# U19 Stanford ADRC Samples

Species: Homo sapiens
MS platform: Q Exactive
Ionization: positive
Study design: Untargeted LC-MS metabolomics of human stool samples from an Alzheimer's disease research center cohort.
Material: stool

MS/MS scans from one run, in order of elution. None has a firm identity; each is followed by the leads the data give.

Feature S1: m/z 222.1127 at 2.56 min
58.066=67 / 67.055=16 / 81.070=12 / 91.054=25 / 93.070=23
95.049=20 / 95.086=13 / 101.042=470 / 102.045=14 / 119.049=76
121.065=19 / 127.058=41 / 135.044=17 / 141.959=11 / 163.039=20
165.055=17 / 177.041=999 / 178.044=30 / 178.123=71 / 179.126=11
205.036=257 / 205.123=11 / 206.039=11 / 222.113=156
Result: Tentative composition C12H16NO3+.

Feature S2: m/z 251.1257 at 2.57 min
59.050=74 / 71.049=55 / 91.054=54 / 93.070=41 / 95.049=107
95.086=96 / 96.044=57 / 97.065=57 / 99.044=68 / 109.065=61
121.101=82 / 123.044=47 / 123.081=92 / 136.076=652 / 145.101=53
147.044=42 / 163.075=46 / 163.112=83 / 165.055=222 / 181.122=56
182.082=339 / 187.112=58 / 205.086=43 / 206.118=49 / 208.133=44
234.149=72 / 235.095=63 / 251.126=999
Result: Tentative composition C12H20NaO4+. A better scan would help confirm this.

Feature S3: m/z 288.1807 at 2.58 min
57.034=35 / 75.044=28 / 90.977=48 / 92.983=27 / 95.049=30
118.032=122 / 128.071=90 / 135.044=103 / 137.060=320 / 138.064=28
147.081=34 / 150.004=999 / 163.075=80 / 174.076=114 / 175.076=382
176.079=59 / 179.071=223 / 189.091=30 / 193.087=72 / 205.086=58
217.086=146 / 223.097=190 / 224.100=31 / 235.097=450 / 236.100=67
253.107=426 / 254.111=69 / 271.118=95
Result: Composition C14H26NO5+; not identified further. A better scan would help confirm this. Some main peaks are unassigned, so the spectrum may be mixed.
